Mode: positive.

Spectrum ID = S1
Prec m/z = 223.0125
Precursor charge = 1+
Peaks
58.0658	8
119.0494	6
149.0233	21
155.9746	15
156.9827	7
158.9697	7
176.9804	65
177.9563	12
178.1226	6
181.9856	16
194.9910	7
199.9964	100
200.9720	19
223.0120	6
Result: Losses from the precursor: C2H7N to 177.9563. By mass alone: 58.0658 C3H8N+. Formula: undetermined. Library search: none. Retention time: 328 s.

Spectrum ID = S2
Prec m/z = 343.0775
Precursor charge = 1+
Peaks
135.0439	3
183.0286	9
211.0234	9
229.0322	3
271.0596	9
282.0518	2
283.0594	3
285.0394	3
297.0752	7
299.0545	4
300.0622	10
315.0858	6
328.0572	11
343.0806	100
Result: Ranked ion formulas (unconfirmed): C16H16NaO7+ (97% of fragment height). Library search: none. Retention time: 329 s.

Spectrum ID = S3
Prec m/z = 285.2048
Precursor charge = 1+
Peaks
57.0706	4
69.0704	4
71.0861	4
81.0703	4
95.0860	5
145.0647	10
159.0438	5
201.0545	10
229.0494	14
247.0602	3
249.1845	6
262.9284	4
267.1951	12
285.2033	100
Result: Losses from the precursor: H2O to 267.1951, 2 H2O to 249.1845. By mass alone: 95.0860 C7H11+, 81.0703 C6H9+, 71.0861 C5H11+, 69.0704 C5H9+, 57.0706 C4H9+. Formula: undetermined. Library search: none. Retention time: 333 s.

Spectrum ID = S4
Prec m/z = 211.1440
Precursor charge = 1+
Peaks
57.0706	20 <C4H9+>
67.0548	15 <C5H7+>
69.0705	15 <C5H9+>
70.0658	23 <C4H8N+>
80.9484	30
81.0704	22 <C6H9+>
83.0860	23 <C6H11+>
86.0969	50 <C5H12N+>
95.0860	35 <C7H11+>
105.0337	18 <C7H5O+>
109.1015	22 <C8H13+>
142.0612	20
149.0596	21
211.1444	100 <C11H19N2O2+ precursor>
Result: Tentative composition C11H19N2O2+. Retention time: 344 s.

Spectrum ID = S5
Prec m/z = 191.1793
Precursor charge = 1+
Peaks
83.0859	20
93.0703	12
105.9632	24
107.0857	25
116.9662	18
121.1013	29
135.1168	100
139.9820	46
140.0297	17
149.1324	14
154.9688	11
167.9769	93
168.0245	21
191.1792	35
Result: Tentative composition C14H23+. May be an in-source fragment. Retention time: 351 s.

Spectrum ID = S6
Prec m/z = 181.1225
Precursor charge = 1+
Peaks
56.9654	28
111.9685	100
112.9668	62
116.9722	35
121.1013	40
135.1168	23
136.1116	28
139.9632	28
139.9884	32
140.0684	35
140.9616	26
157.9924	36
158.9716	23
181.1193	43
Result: Likely formula C11H16O2 ([M+H]+, ion C11H17O2+). Much of the strong signal is not assigned to this ion. Retention time: 363 s.

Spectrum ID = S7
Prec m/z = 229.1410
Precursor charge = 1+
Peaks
55.0550	4 <C4H7+>
57.0706	5 <C4H9+>
67.0548	4 <C5H7+>
69.0704	6 <C5H9+>
81.0704	8 <C6H9+>
83.0859	7 <C6H11+>
95.0859	16 <C7H11+>
97.1014	4 <C7H13+>
109.1014	11 <C8H13+>
124.0869	4
133.1010	4 <C10H13+>
151.0389	4
175.1480	9
229.1406	100 <C10H22NaO4+ precursor>
Result: Tentative composition C10H22NaO4+. This spectrum alone may not be enough to confirm it. Retention time: 365 s.

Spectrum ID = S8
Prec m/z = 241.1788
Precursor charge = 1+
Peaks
57.0706	37 <C4H9+>
67.0548	30 <C5H7+>
69.0705	46 <C5H9+>
71.0861	24 <C5H11+>
81.0704	42 <C6H9+>
83.0859	31 <C6H11+>
95.0858	60 <C7H11+>
97.1015	25 <C7H13+>
109.1014	35 <C8H13+>
121.1009	29 <C9H13+>
199.9961	100
218.0070	82
223.1683	35
241.1766	68
Result: Likely formula C14H24O3 ([M+H]+, ion C14H25O3+). This scan alone may not settle the call. Retention time: 365 s.

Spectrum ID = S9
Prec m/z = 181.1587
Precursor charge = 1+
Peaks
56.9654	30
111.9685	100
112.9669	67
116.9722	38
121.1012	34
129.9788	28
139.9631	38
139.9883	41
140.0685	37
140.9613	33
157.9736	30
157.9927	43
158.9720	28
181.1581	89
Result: Tentative composition C12H21O+. Much of the strong signal is not assigned to this ion. Retention time: 366 s.

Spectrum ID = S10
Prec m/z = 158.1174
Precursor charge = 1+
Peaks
55.9351	29
70.0657	29 <C4H8N+>
86.0969	22 <C5H12N+>
97.0079	26
102.0916	53 <C5H12NO+>
106.9922	80
112.0759	78 <C6H10NO+>
112.1122	82 <C7H14N+>
113.0598	23 <C6H9O2+>
117.9597	43
125.0025	100
128.9507	40
135.9455	20
158.1173	77 <C8H16NO2+ precursor>
Result: Likely formula C8H15NO2 ([M+H]+, ion C8H16NO2+). Retention time: 366 s.

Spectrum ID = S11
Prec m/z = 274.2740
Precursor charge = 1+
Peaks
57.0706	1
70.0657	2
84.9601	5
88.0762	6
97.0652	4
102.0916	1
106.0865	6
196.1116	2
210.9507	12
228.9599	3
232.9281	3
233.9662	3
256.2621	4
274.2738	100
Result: Composition C16H36NO2+; not identified further. Retention time: 367 s.

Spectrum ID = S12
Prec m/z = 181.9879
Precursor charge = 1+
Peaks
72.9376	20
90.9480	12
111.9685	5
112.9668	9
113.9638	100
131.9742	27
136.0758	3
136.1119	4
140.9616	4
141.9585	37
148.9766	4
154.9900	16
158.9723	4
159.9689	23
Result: Reads as inorganic or metal-containing ion. Retention time: 370 s.

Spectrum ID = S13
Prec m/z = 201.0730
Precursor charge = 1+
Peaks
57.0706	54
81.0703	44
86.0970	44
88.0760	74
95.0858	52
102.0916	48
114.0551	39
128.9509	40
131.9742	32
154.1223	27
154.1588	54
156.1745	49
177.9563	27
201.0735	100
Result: By mass alone: 57.0706 C4H9+. Formula: undetermined. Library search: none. Retention time: 376 s.

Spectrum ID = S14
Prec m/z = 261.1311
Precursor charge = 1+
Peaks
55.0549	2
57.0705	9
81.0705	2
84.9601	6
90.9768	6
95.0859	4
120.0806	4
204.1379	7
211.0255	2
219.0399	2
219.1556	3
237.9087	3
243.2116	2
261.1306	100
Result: By mass alone: 120.0806 C8H10N+, 95.0859 C7H11+, 81.0705 C6H9+, 57.0705 C4H9+, 55.0549 C4H7+. Possible markers: 120.0806 (phenylalanine immonium). Formula: undetermined. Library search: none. Retention time: 382 s.

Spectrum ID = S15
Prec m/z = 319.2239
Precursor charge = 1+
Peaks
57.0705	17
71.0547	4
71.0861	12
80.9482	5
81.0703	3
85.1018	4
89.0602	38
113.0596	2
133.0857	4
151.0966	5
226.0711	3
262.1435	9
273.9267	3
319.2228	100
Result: By mass alone: 89.0602 C4H9O2+, 85.1018 C6H13+, 81.0703 C6H9+, 71.0861 C5H11+, 57.0705 C4H9+. Possible markers: 89.0602 (polyethylene glycol unit). Ranked ion formulas (unconfirmed): C15H31N2O5+ (61% of fragment height). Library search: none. Retention time: 402 s.

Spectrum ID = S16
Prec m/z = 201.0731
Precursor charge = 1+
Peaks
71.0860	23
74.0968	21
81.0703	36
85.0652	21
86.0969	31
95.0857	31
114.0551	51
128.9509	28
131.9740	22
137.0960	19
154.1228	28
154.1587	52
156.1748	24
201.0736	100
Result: By mass alone: 85.0652 C5H9O+, 71.0860 C5H11+. Formula: undetermined. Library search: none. Retention time: 407 s.

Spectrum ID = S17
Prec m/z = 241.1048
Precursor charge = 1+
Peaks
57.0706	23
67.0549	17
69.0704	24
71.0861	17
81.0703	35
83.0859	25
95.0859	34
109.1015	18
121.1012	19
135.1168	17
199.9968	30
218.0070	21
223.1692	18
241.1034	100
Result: By mass alone: 109.1015 C8H13+, 95.0859 C7H11+, 83.0859 C6H11+, 81.0703 C6H9+, 71.0861 C5H11+, 69.0704 C5H9+, 67.0549 C5H7+, 57.0706 C4H9+. Formula: undetermined. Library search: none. Retention time: 408 s.

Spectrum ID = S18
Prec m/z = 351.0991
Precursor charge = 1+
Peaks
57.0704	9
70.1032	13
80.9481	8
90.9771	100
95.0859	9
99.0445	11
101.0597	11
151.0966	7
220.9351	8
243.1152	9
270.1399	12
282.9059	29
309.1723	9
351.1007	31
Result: Tentative composition C19H20KO4+. This ion alone may not settle the call. Retention time: 411 s.

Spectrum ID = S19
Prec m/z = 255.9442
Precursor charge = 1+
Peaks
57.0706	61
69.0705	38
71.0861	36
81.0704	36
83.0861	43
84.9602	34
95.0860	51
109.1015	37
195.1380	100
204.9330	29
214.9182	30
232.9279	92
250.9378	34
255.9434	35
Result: Formula: undetermined. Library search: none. Retention time: 425 s.

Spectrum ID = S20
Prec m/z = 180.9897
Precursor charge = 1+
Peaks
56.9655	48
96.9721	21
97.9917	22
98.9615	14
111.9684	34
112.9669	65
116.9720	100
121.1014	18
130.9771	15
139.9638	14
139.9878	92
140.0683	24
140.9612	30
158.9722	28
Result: Likely calcium adduct ion: CaC3H6N2O3Na+. Retention time: 427 s.

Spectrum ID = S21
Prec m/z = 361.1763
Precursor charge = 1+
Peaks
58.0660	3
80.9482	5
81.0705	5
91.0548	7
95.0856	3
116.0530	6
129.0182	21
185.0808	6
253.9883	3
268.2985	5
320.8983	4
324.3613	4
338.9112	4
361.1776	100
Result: By mass alone: 95.0856 C7H11+, 91.0548 C7H7+, 81.0705 C6H9+. Possible markers: 91.0548 (benzyl or tropylium). Ranked ion formulas (unconfirmed): C19H25N2O5+ (40% of fragment height). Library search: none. Retention time: 428 s.

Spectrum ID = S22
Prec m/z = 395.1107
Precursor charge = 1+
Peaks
57.0707	8 <C4H9+>
71.0704	6
71.0739	10
80.9484	18
89.0602	9 <C4H9O2+>
132.9880	6
155.0094	10
182.1173	8
298.9375	7
304.2609	17
365.0627	80 <C18H14NaO7+>
366.0681	7
380.0862	12 <C19H17NaO7+•>
395.1100	100 <C20H20NaO7+ precursor>
Result: [M+Na]+ of C20H20O7; best candidate, uncertain: Tangeritin, COc1ccc(-c2cc(=O)c3c(OC)c(OC)c(OC)c(OC)c3o2)cc1. Likely class: Flavonoids. This scan alone may not settle the call. Retention time: 432 s.
Structure candidates for C20H20O7 [M+Na]+, most likely first: Tangeritin, COc1ccc(-c2cc(=O)c3c(OC)c(OC)c(OC)c(OC)c3o2)cc1, p=0.63; 5,6,7,8-tetramethoxy-2-(2-methoxyphenyl)chromen-4-one, COc1ccccc1-c1cc(=O)c2c(OC)c(OC)c(OC)c(OC)c2o1, p=0.05; Sinensetin, COc1ccc(-c2cc(=O)c3c(OC)c(OC)c(OC)cc3o2)cc1OC, p=0.03; other, p=0.29

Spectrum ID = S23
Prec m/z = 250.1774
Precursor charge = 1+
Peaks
57.0705	3 <C4H9+>
59.0498	13 <C3H7O+>
81.0703	2 <C6H9+>
93.0701	1 <C7H9+>
95.0492	1 <C6H7O+>
95.0859	3 <C7H11+>
97.0650	1 <C6H9O+>
109.1013	1 <C8H13+>
121.1008	1 <C9H13+>
134.0324	1
135.1170	1 <C10H15+>
149.0229	3
193.1222	1
250.1774	100 <C13H25NNaO2+ precursor>
Result: Tentatively 13-aminotridec-8-enoic acid, NCCCCC=CCCCCCCC(=O)O or a related isomer (C13H25NO2, [M+Na]+). This ion alone may not settle the call. Retention time: 443 s.

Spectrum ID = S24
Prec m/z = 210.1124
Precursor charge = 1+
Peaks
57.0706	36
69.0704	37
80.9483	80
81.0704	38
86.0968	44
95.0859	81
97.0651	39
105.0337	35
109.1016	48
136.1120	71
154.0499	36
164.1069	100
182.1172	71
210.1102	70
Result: Losses from the precursor: CO to 182.1172, CH2O2 to 164.1069, C2H2O3 to 136.1120, C5H7NO3 to 81.0704. By mass alone: 136.1120 C9H14N+, 109.1016 C8H13+, 97.0651 C6H9O+, 95.0859 C7H11+, 86.0968 C5H12N+, 81.0704 C6H9+, 69.0704 C5H9+, 57.0706 C4H9+. Possible markers: 86.0968 (leucine or isoleucine immonium). Formula: undetermined. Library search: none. Retention time: 444 s.

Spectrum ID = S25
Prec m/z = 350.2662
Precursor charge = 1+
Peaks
57.0705	7 <C4H9+>
69.8984	7
69.9025	20
71.0861	7 <C5H11+>
80.9482	6
81.0703	5 <C6H9+>
89.0599	23
90.9769	25
95.0858	6 <C7H11+>
101.0596	5 <C5H9O2+>
151.0963	23
304.2608	96 <C18H35NNaO+>
305.2646	5
350.2670	100 <C19H37NNaO3+ precursor>
Result: Tentative composition C19H37NNaO3+. Retention time: 448 s.

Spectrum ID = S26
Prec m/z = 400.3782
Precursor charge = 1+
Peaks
57.0705	13 <C4H9+>
69.8903	5
69.8943	9
71.0861	9 <C5H11+>
73.0289	9 <C3H5O2+>
82.9453	4
85.1014	4 <C6H13+>
89.0601	8
111.0439	4
283.2634	5 <C18H35O2+>
311.2941	100 <C20H39O2+>
311.3306	4
312.2979	11
400.3781	35 <C24H50NO3+ precursor>
Result: Likely formula C24H50NO3 ([M]+, ion C24H50NO3+). Retention time: 448 s.
Structure candidates for C24H50NO3 [M]+, most likely first: 2-hydroxyethyl-dimethyl-(2-octadecanoyloxyethyl)azanium, CCCCCCCCCCCCCCCCCC(=O)OCC[N+](C)(C)CCO, p=0.49; other, p=0.51

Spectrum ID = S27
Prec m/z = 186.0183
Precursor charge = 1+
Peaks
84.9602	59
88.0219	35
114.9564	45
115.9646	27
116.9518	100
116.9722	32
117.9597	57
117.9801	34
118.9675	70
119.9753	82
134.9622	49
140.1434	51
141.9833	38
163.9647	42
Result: Reads as inorganic or metal-containing ion. Retention time: 450 s.

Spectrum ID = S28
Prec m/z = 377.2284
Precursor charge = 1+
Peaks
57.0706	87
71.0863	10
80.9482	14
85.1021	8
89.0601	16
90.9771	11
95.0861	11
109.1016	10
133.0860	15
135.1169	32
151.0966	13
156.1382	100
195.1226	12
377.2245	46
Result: Ranked ion formulas (unconfirmed): C17H33N2O7+ (78% of fragment height). Assuming C17H33N2O7+: fragments: 195.1226 C8H19O5+, 156.1382 C9H18NO+, 151.0966 C6H15O4+, 135.1169 C10H15+, 133.0860 C6H13O3+, 109.1016 C8H13+, 95.0861 C7H11+, 89.0601 C4H9O2+, 85.1021 C6H13+, 71.0863 C5H11+, 57.0706 C4H9+. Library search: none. Retention time: 452 s.

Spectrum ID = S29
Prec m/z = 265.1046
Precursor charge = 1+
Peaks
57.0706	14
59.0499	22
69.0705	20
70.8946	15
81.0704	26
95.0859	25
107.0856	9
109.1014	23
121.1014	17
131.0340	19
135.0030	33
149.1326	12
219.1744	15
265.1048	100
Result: By mass alone: 121.1014 C9H13+, 109.1014 C8H13+, 107.0856 C8H11+, 95.0859 C7H11+, 81.0704 C6H9+, 69.0705 C5H9+, 59.0499 C3H7O+, 57.0706 C4H9+. Formula: undetermined. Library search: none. Retention time: 455 s.

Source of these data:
Mass spectrometer: Q Exactive
Study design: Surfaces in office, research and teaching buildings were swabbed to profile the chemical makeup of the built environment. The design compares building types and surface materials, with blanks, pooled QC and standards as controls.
Run type: standard
Method: C18 positive ESI Q Exactive Plus
Data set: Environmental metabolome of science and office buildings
